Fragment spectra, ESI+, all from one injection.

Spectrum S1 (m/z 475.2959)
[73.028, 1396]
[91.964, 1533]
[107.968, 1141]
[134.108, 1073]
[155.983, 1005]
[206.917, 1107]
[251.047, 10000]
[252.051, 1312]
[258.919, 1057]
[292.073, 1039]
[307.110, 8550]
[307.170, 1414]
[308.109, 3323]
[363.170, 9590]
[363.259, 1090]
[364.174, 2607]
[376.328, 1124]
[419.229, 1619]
Likely formula C28H43O4P ([M+H]+, ion C28H44O4P+). A better scan would help confirm this. (p = 0.87). RT 8.4 min.
Chance of each structure for C28H43O4P [M+H]+: bis(2,4-ditert-butylphenyl) hydrogen phosphate, CC(C)(C)c1ccc(OP(=O)(O)Oc2ccc(C(C)(C)C)cc2C(C)(C)C)c(C(C)(C)C)c1 0.47; something else 0.53
Peak assignments: 251.047 C12H12O4P+; 307.110 C16H20O4P+ (C12H24 lost); 363.170 C20H28O4P+ (C8H16 lost)

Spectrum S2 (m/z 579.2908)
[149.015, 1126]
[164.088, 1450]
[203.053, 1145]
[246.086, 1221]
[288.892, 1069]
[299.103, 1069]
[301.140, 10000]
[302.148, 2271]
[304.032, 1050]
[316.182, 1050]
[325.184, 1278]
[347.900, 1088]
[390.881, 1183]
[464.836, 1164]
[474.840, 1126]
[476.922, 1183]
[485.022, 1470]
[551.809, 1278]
Likely formula C16H22O4 ([2M+Na]+, ion C32H44NaO8+). This ion alone may not settle the call. (p = 0.71). RT 7.2 min.
Peak assignments: 203.053 C6H12NaO6+; 299.103 C19H16NaO2+; 301.140 C16H22NaO4+; 325.184 C14H29O8+

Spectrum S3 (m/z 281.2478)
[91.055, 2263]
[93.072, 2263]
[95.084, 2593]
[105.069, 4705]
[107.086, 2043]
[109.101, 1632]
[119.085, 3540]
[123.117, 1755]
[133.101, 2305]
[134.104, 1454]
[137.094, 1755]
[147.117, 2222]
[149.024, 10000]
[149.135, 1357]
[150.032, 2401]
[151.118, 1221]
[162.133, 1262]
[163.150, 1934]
The ion is C18H33O2+. Much of the strong signal is not assigned to this ion. RT 8.2 min.

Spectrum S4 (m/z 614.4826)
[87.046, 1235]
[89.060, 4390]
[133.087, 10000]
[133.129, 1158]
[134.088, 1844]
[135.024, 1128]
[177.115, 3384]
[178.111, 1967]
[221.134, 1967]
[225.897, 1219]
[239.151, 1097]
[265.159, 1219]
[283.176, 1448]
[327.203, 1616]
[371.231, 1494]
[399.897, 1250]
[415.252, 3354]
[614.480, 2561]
Best ion formula, uncertain: C31H68NO10+. A better scan would help confirm this. (p = 0.74). RT 7.6 min.
Peak assignments: 87.046 C4H7O2+; 89.060 C4H9O2+; 133.087 C6H13O3+; 221.134 C17H17+; 239.151 C10H23O6+; 265.159 C19H21O+; 283.176 C12H27O7+; 327.203 C14H31O8+; 371.231 C16H35O9+; 415.252 C18H39O10+ (C13H29N lost); 614.480 C31H68NO10+ (precursor)

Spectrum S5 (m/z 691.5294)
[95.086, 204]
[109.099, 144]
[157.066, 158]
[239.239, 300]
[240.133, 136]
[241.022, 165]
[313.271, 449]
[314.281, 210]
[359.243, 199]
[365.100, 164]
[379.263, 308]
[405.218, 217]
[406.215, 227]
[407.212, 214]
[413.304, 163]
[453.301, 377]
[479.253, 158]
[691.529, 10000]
Fragments with one fitting formula: 95.086 C7H11+. RT 8.1 min.

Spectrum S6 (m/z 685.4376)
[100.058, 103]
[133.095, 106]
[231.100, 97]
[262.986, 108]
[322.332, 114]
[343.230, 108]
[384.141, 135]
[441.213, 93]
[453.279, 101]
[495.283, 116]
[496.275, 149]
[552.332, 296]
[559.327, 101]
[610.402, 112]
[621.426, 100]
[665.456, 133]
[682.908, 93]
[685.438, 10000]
Best ion formula, uncertain: C42H63NaO4P+. This ion alone may not settle the call. RT 11.4 min.

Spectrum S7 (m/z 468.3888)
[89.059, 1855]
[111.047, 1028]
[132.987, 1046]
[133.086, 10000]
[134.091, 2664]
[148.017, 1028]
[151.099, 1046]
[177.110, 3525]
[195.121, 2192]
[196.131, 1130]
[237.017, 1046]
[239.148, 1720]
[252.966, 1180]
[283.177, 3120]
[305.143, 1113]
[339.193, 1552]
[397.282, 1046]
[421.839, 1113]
Best ion formula, uncertain: C24H54NO7+. (p = 0.58). RT 7.3 min.
Chance of each structure for C24H50O7 [M+NH4]+: Hexaethylene glycol monododecyl ether, CCCCCCCCCCCCOCCOCCOCCOCCOCCOCCO 0.39; something else 0.61
Peak assignments: 195.121 C8H19O5+; 239.148 C10H23O6+; 283.177 C12H27O7+ (C12H27N lost)

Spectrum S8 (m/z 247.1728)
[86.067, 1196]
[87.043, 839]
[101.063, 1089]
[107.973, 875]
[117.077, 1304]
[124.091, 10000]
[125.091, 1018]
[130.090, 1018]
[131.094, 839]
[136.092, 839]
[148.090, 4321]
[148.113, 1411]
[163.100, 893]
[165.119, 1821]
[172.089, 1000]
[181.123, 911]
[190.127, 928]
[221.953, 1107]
The ion at 124.091 would be the monomer if this is a proton-bound dimer. Fragments with one fitting formula: 87.043 C4H7O2+. RT 9.6 min.

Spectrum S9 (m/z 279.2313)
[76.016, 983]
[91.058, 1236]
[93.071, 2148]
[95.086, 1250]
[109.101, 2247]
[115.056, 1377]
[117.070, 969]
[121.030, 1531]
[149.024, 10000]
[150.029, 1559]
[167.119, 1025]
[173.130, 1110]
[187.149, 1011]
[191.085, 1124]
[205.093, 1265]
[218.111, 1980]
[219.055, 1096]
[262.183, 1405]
The ion is C18H31O2+. A better scan would help confirm this. Much of the strong signal is not assigned to this ion. RT 7.8 min.

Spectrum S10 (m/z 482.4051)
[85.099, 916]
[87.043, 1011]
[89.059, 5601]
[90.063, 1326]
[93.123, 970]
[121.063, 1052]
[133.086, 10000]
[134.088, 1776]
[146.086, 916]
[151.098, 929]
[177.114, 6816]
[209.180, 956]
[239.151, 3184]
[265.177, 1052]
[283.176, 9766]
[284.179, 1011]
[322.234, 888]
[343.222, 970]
Best ion formula, uncertain: C25H56NO7+. This spectrum alone may not be enough to confirm it. (p = 0.54). RT 7.7 min.
Chance of each structure for C25H52O7 [M+NH4]+: CCCCCCCCCCCCCOCCOCCOCCOCCOCCOCCO 0.11; something else 0.89
Peak assignments: 87.043 C4H7O2+; 151.098 C6H15O4+; 239.151 C10H23O6+; 283.176 C12H27O7+ (C13H29N lost)

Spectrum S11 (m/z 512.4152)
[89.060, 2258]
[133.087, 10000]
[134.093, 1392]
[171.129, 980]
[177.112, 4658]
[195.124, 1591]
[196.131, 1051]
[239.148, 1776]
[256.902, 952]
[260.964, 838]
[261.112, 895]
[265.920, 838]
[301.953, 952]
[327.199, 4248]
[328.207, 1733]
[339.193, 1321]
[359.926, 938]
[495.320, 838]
Likely formula C26H54O8 ([M+NH4]+, ion C26H58NO8+). (p = 0.71). RT 7.3 min.
Chance of each structure for C26H54O8 [M+NH4]+: Dodecylheptaglycol, CCCCCCCCCCCCOCCOCCOCCOCCOCCOCCOCCO 0.39; CCCCCCCC(CCCC)OCCOCCOCCOCCOCCOCCOCCO 0.04; something else 0.57
Peak assignments: 89.060 C4H9O2+; 133.087 C6H13O3+; 177.112 C8H17O4+; 195.124 C8H19O5+; 239.148 C10H23O6+; 327.199 C14H31O8+ (C12H27N lost)

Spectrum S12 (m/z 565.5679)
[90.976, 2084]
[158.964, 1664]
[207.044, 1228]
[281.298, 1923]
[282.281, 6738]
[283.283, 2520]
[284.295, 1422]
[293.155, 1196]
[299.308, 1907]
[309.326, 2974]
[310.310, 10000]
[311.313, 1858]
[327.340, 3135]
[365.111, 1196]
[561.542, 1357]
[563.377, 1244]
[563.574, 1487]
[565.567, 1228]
Best ion formula, uncertain: C36H73N2O2+. (p = 0.56). RT 10.3 min.
Chance of each structure for C36H72N2O2 [M+H]+: N-[2-(hexadecanoylamino)ethyl]octadecanamide, CCCCCCCCCCCCCCCCCC(=O)NCCNC(=O)CCCCCCCCCCCCCCC 0.32; N-[4-(hexadecanoylamino)butyl]hexadecanamide, CCCCCCCCCCCCCCCC(=O)NCCCCNC(=O)CCCCCCCCCCCCCCC 0.07; something else 0.61
Peak assignments: 281.298 C18H37N2+; 282.281 C18H36NO+; 284.295 C18H38NO+; 299.308 C18H39N2O+; 309.326 C20H41N2+; 310.310 C20H40NO+; 327.340 C20H43N2O+; 565.567 C36H73N2O2+ (precursor)

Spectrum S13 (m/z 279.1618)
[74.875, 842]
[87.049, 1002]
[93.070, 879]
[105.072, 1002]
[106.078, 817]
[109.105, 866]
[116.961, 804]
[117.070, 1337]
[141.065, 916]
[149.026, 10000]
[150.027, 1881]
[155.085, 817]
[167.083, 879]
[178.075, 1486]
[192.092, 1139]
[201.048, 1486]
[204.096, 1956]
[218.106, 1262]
The ion is C16H23O4+. A better scan would help confirm this. Much of the strong signal is not assigned to this ion. RT 9.4 min.

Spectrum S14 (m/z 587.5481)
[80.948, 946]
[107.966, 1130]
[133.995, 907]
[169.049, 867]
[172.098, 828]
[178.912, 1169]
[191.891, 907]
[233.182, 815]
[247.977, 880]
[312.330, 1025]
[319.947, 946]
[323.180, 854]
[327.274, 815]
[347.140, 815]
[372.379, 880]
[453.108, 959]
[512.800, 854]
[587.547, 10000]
Best ion formula, uncertain: C36H72N2NaO2+. This ion alone may not settle the call. RT 10.3 min.

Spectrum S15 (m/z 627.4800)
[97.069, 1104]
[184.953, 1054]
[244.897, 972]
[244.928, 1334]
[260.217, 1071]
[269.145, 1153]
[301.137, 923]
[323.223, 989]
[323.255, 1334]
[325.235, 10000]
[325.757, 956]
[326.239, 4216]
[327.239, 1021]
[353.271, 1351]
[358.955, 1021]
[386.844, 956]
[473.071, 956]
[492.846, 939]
Tentatively the lipid MG 14:0 (C17H34O4, [2M+Na]+). This ion alone may not settle the call. (p = 0.50). RT 7.2 min.
Peak assignments: 323.255 C18H36NaO3+; 325.235 C17H34NaO4+

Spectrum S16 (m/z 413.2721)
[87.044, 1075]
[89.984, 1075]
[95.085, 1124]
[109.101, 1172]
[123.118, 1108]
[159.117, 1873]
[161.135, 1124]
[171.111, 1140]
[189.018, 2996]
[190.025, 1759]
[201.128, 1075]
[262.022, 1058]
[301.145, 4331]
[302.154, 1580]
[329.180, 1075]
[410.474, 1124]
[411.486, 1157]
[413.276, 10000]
Fragments with one fitting formula: 123.118 C9H15+, 87.044 C4H7O2+. RT 9.4 min.

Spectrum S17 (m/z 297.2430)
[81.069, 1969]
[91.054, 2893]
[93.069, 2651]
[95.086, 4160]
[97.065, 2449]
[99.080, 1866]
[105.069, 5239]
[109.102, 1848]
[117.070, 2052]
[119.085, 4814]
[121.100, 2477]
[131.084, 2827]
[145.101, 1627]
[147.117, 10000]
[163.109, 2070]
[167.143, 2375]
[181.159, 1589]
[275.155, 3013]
Likely formula C18H32O3 ([M+H]+, ion C18H33O3+). (p = 0.77). RT 7.1 min.
Peak assignments: 81.069 C6H9+; 91.054 C7H7+; 93.069 C7H9+; 95.086 C7H11+; 97.065 C6H9O+; 99.080 C6H11O+ (C12H22O2 lost); 105.069 C8H9+ (C10H24O3 lost); 109.102 C8H13+ (C10H20O3 lost); 117.070 C9H9+ (C9H24O3 lost); 119.085 C9H11+ (C9H22O3 lost); 121.100 C9H13+ (C9H20O3 lost); 145.101 C11H13+ (C7H20O3 lost); 147.117 C11H15+ (C7H18O3 lost); 167.143 C11H19O+ (C7H14O2 lost); 181.159 C12H21O+ (C6H12O2 lost)

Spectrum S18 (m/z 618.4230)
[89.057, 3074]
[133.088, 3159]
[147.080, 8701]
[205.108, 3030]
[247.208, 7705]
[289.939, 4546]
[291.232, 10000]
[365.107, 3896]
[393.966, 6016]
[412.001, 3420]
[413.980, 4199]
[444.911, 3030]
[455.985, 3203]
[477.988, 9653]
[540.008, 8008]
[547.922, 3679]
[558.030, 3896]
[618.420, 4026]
Best ion formula, uncertain: C32H60NO10+. This spectrum alone may not be enough to confirm it. Much of the strong signal is not assigned to this ion. RT 7.7 min.

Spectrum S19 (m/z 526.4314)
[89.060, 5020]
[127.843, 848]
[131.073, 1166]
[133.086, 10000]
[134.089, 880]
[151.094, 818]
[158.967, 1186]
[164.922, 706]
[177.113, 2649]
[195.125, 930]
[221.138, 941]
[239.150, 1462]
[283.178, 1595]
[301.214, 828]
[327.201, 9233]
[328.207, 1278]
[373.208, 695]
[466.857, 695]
Likely formula C27H56O8 ([M+NH4]+, ion C27H60NO8+). Likely class: Organooxygen compounds. A better scan would help confirm this. (p = 0.92). RT 7.7 min.
Chance of each structure for C27H56O8 [M+NH4]+: CCCCCCCCCCCCCOCCOCCOCCOCCOCCOCCOCCO 0.15; CCCCCCCCCCCC(C)OCCOCCOCCOCCOCCOCCOCCO (in silico) 0.08; something else 0.77
Peak assignments: 195.125 C8H19O5+; 239.150 C10H23O6+; 283.178 C12H27O7+; 327.201 C14H31O8+ (C13H29N lost)

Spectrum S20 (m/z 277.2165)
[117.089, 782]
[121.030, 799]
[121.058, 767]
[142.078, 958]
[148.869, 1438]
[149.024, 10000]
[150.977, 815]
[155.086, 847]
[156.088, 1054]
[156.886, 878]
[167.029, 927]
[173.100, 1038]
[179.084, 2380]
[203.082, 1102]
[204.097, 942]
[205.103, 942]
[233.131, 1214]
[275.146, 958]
The ion is C18H29O2+. A better scan would help confirm this. Much of the strong signal is not assigned to this ion. RT 7.6 min.

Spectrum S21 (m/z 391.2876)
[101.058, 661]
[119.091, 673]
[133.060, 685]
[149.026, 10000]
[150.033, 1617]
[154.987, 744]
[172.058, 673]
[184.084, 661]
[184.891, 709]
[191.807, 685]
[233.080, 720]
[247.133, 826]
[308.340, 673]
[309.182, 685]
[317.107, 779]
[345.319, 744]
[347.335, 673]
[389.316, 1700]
The ion is C24H39O4+. A better scan would help confirm this. Much of the strong signal is not assigned to this ion. RT 9.5 min.

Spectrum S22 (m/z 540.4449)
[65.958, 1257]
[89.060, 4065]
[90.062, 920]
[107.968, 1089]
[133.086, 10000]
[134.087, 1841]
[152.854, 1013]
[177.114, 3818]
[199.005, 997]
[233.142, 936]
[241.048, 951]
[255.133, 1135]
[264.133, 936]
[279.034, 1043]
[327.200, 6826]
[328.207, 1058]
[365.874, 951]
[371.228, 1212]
Best ion formula, uncertain: C28H62NO8+. A better scan would help confirm this. (p = 0.68). RT 8.0 min.
Chance of each structure for C28H58O8 [M+NH4]+: CCCCCCCCCCCCCCOCCOCCOCCOCCOCCOCCOCCO 0.28; something else 0.72
Peak assignments: 327.200 C14H31O8+

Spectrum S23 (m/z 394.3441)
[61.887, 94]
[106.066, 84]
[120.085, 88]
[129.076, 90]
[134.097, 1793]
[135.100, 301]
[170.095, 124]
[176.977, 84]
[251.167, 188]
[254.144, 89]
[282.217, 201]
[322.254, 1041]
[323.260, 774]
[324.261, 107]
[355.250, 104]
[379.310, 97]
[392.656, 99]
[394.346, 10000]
[M+H]+ of C28H43N; best candidate, uncertain: DODPA, CC(C)(C)CC(C)(C)c1ccc(Nc2ccc(C(C)(C)CC(C)(C)C)cc2)cc1. A better scan would help confirm this. (p = 0.59). RT 10.1 min.
Chance of each structure for C28H43N [M+H]+: DODPA, CC(C)(C)CC(C)(C)c1ccc(Nc2ccc(C(C)(C)CC(C)(C)C)cc2)cc1 0.59; CCC(C)CC(C)(C)c1ccc(Nc2ccc(C(C)(C)CC(C)(C)C)cc2)cc1 0.07; something else 0.34
Peak assignments: 106.066 C7H8N+; 134.097 C9H12N+; 170.095 C12H12N+; 322.254 C23H32N+ (C5H12 lost); 394.346 C28H44N+ (precursor)

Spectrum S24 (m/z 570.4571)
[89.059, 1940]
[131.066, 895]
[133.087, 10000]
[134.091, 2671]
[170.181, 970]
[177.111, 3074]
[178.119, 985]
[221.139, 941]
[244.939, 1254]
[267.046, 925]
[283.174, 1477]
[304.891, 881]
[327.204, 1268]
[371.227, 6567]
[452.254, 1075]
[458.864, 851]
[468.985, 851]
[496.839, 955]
Likely formula C29H60O9 ([M+NH4]+, ion C29H64NO9+). A better scan would help confirm this. (p = 0.84). RT 7.6 min.
Chance of each structure for C29H60O9 [M+NH4]+: CCCCCCCCCCCC(C)OCCOCCOCCOCCOCCOCCOCCOCCO 0.22; CCCCCCCCCCCCCOCCOCCOCCOCCOCCOCCOCCOCCO 0.15; something else 0.63
Peak assignments: 89.059 C4H9O2+; 133.087 C6H13O3+; 177.111 C8H17O4+; 221.139 C10H21O5+; 283.174 C12H27O7+; 327.204 C14H31O8+; 371.227 C16H35O9+ (C13H29N lost)

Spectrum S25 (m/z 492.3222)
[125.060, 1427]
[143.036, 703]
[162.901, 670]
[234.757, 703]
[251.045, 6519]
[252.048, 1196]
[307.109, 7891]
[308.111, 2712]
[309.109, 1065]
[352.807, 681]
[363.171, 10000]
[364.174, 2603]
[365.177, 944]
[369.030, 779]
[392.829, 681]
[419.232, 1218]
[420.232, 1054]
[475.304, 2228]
Best ion formula, uncertain: C30H42N3O3+. (p = 0.55). RT 8.4 min.
Peak assignments: 125.060 C7H9O2+; 307.109 C18H15N2O3+ (C12H27N lost); 363.171 C22H23N2O3+ (C8H19N lost); 419.232 C26H31N2O3+ (C4H11N lost); 420.232 C25H30N3O3+ (C5H12 lost)

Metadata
Sample origin: Homo sapiens
Mass spectrometer: maXis
Study design: Untargeted LC-MS metabolomics of human breast milk samples to detect maternal drugs and dietary compounds in milk. The runs are milk samples from mothers plus blanks; there is no experimental group design.
Method: RPLC positive mode, maXis impact HD
Material: breast milk
Title: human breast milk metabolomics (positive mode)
